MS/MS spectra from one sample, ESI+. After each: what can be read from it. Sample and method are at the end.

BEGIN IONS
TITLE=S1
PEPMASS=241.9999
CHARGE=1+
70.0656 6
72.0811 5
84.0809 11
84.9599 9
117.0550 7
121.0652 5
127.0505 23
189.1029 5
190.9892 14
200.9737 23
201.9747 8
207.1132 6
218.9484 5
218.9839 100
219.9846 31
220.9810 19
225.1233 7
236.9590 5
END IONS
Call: No formula scored well. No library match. Retention time: 28 s.

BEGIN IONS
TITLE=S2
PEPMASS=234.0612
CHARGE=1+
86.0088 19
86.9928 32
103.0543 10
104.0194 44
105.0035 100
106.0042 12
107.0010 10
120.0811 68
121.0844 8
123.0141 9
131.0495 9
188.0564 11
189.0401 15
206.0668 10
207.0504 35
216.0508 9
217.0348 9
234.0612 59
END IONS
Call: Losses from the precursor: HCN to 207.0504, CH3NO to 189.0401, CH2O2 to 188.0564. No formula scored well. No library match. Retention time: 30 s.

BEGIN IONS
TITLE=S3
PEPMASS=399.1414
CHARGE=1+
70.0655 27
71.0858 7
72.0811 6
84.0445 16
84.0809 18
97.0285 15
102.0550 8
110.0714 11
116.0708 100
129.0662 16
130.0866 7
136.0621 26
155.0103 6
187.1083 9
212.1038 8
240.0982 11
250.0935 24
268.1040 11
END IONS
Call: Fragments with one fitting formula: 130.0866 C6H12NO2+, 129.0662 C5H9N2O2+, 116.0708 C5H10NO2+, 110.0714 C5H8N3+, 102.0550 C4H8NO2+, 84.0809 C5H10N+, 84.0445 C4H6NO+, 72.0811 C4H10N+, 71.0858 C5H11+, 70.0655 C4H8N+. Possible markers: 84.0809 (lysine or pipecolate immonium), 84.0445 (glutamate or glutamine fragment), 70.0655 (proline immonium). Candidate ion formulas, none certain: C18H19N6O5+ (score 0.24, explains 97%). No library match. Retention time: 32 s.

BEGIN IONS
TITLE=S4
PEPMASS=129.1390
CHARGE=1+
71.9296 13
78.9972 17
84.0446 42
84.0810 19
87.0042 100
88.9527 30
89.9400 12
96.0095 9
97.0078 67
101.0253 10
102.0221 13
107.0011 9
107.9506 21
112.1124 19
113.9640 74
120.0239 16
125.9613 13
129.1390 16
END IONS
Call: Best ion formula, uncertain: C7H17N2+. Another ion of the same compound would help confirm this. Much of the strong signal is not assigned to this ion. Retention time: 101 s.

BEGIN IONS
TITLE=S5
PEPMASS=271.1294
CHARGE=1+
64.0337 5
70.0655 10 C4H8N+
79.9092 6
84.0810 8 C5H10N+
84.9599 9
86.0966 100 C5H12N+
88.0396 8 C3H6NO2+
91.9941 5
109.1016 8 C8H13+
123.8556 5
131.8409 6
158.0450 11 C6H8NO4+
192.9120 10
248.9014 6
END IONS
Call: Best ion formula, uncertain: C12H19N2O5+. Class: Carboxylic acids and derivatives. Retention time: 131 s.

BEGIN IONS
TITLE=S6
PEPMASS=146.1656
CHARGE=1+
58.0656 6 C3H8N+ (C4H12N2 lost)
72.0811 100 C4H10N+ (C3H10N2 lost)
73.0845 4
75.0920 7 C3H11N2+ (C4H9N lost)
84.0810 16
88.9527 6
91.0543 8
97.0078 7
100.1122 27 C6H14N+ (CH6N2 lost)
101.1157 5
112.1123 21
119.0495 32
123.9647 11
128.0197 6
129.1387 10 C7H17N2+ (NH3 lost)
130.0083 6
130.0867 6
146.1656 13 precursor
END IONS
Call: [M+H]+ of C7H19N3; probably spermidine, NCCCCNCCCN or a near isomer. Class: Organonitrogen compounds. Retention time: 131 s.
Chance of each structure for C7H19N3 [M+H]+: spermidine, NCCCCNCCCN 31% | something else 69%

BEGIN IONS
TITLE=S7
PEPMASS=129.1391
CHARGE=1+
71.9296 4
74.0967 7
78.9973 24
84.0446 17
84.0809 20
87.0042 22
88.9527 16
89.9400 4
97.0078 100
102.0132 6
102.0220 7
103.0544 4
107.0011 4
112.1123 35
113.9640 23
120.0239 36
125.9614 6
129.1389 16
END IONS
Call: Best ion formula, uncertain: C7H17N2+. Another ion of the same compound would help confirm this. Much of the strong signal is not assigned to this ion. Retention time: 143 s.

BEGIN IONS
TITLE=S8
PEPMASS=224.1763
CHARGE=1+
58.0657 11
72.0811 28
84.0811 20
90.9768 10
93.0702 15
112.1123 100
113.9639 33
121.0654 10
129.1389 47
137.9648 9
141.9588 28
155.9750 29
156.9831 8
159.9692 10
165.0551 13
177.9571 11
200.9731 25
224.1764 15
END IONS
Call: Fragments with one fitting formula: 129.1389 C7H17N2+, 121.0654 C8H9O+, 112.1123 C7H14N+, 93.0702 C7H9+, 84.0811 C5H10N+, 72.0811 C4H10N+, 58.0657 C3H8N+. Possible markers: 84.0811 (lysine or pipecolate immonium). No formula scored well. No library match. Retention time: 144 s.

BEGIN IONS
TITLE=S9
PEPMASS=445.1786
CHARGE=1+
60.0813 6 C3H10N+
70.0656 21 C4H8N+
72.0812 7 C4H10N+
84.0811 12 C5H10N+
85.0286 28 C4H5O2+
86.0965 28 C5H12N+
116.0710 9 C5H10NO2+
126.0226 7 C2H8NO3S+
223.0982 7
265.1165 6 C11H18N2NaO4+
271.0602 100 C10H16NaO5S+
293.1662 14 C14H26N2NaOS+
305.0991 6 C12H21N2O3S2+
335.1962 10 C16H28N2NaO4+
381.1822 43 C17H30N2NaO4S+ (CH4OS lost)
382.1856 13
414.0668 6
445.1789 31 precursor
END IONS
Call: Best ion formula, uncertain: C18H34N2NaO5S2+. Class: Carboxylic acids and derivatives. Another ion of the same compound would help confirm this. Retention time: 162 s.

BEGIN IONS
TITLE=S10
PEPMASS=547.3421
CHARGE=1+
60.0812 9 C3H10N+
81.0702 12 C6H9+
85.0286 13 C4H5O2+
91.8898 11
95.0857 13 C7H11+
107.0855 12 C8H11+
121.1015 12 C9H13+
122.0274 11 C3H8NO2S+
126.0223 8 C2H8NO3S+
140.0380 100 C3H10NO3S+
209.1333 10
223.1692 8 C14H23O2+
227.1428 10 C16H19O+
319.2427 10
337.2527 16
379.3006 9 C19H43N2O3S+
397.3091 10
476.2822 24 C27H42NO4S+ (H9NO3 lost)
END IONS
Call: Ion C27H51N2O7S+, likely [M+NH4]+ of C27H47NO7S; structure open. Class: Steroids and steroid derivatives. Retention time: 223 s.
Chance of each structure for C27H47NO7S [M+NH4]+: CC(CCC(=O)N(C)CCS(=O)(=O)O)C1CCC2C3C(O)CC4CC(O)CCC4(C)C3CC(O)C12C 21% | CC(CS(=O)(=O)O)NC(=O)CCC(C)C1CCC2C3C(O)CC4CC(O)CCC4(C)C3CC(O)C12C 8% | CC(CCC(=O)NCC(C)S(=O)(=O)O)C1CCC2C3C(O)CC4CC(O)CCC4(C)C3CC(O)C12C 7% | CC(CCC(=O)N(C)CCS(=O)(=O)O)C1CCC2C3C(O)C(O)C4CC(O)CCC4(C)C3CCC12C 4% | something else 60%

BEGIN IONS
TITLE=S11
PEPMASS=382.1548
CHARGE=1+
81.0699 4 C6H9+
85.0286 11 C4H5O2+
91.8901 5
93.0700 4 C7H9+
107.0860 4 C8H11+
139.0510 5 C6H7N2O2+
144.8732 5
163.1483 6 C12H19+
182.0500 72 C6H8N5S+
194.0502 16 C7H8N5S+
201.8492 5
244.1267 5
250.1123 100 C11H16N5S+
251.1157 13
252.1092 5 C10H14N5O3+
279.1312 5
322.6536 5
382.1549 59 precursor
END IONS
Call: [M+H]+ of C16H23N5O4S, probably CSc1nc(NCC=C(C)C)c2ncn(C3OC(CO)C(O)C3O)c2n1. Class: Purine nucleosides. Retention time: 227 s.
Chance of each structure for C16H23N5O4S [M+H]+: CSc1nc(NCC=C(C)C)c2ncn(C3OC(CO)C(O)C3O)c2n1 73% | something else 27%

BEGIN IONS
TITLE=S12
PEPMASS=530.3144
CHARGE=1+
81.0700 19 C6H9+
95.0856 27 C7H11+
107.0856 20 C8H11+
109.1014 16 C8H13+
121.1014 18 C9H13+
124.0430 30 C3H10NO2S+
126.0223 100 C2H8NO3S+
147.1170 17 C11H15+
149.1327 15 C11H17+
156.0326 41 C3H10NO4S+
159.1169 19 C12H15+
173.1327 15 C13H17+
175.1482 16 C13H19+
201.1646 16 C15H21+
273.2211 17 C19H29O+
301.2167 15 C20H29O2+
319.2271 14 C20H31O3+
335.2375 15 C24H31O+
END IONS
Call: Best ion formula, uncertain: C27H48NO7S+. Retention time: 232 s.

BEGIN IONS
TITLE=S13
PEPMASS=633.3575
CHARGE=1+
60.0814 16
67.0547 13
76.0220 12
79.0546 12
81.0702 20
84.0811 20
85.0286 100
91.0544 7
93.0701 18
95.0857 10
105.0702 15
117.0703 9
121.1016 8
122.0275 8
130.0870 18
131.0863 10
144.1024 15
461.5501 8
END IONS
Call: Fragments with one fitting formula: 144.1024 C7H14NO2+, 131.0863 C10H11+, 130.0870 C6H12NO2+, 121.1016 C9H13+, 117.0703 C9H9+, 105.0702 C8H9+, 95.0857 C7H11+, 93.0701 C7H9+, 91.0544 C7H7+, 85.0286 C4H5O2+, 84.0811 C5H10N+, 81.0702 C6H9+, 79.0546 C6H7+, 67.0547 C5H7+, 60.0814 C3H10N+. Possible markers: 85.0286 (the acylcarnitine marker), 84.0811 (lysine or pipecolate immonium). Candidate ion formulas, none certain: C34H53N2O7S+ (score 0.10, explains 93%). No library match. Retention time: 280 s.

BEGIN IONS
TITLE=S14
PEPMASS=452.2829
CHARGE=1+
57.0704 7 C4H9+
67.0546 6 C5H7+
69.0703 7 C5H9+
74.0062 21 C2H4NS+
81.0701 16 C6H9+
89.0598 19
90.9768 10
91.8887 6
95.0857 19 C7H11+
105.0700 14 C8H9+
109.1013 9 C8H13+
120.0117 17 C3H6NO2S+
121.1015 11 C9H13+
123.1172 6 C9H15+
138.0224 13 C3H8NO3S+
149.1329 9 C11H17+
162.0220 100 C5H8NO3S+
180.0330 7 C5H10NO4S+
END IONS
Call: Ion C25H42NO4S+, likely [M+H]+ of C25H41NO4S; structure open. Retention time: 340 s.
Chance of each structure for C25H41NO4S [M+H]+: CC(=O)NC(CS(=O)CC=C(C)CCC=C(C)CCC=C(C)CCC=C(C)C)C(=O)O 52% | something else 48%

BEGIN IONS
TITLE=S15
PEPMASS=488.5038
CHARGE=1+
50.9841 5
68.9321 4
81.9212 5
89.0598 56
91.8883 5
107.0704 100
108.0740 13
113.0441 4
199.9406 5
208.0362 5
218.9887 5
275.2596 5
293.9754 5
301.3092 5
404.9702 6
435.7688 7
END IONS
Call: Fragments with one fitting formula: 107.0704 C4H11O3+, 89.0598 C4H9O2+. Possible markers: 89.0598 (polyethylene glycol unit). No formula scored well. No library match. Retention time: 471 s.

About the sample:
Source: Mus musculus
Instrument: Q Exactive
Treatment: mono-colonized with Paraprevotella xylaniphila
Material: feces
Project: Mono-Colonized GF Reporter Mice
Keywords: Germ-free, Mouse
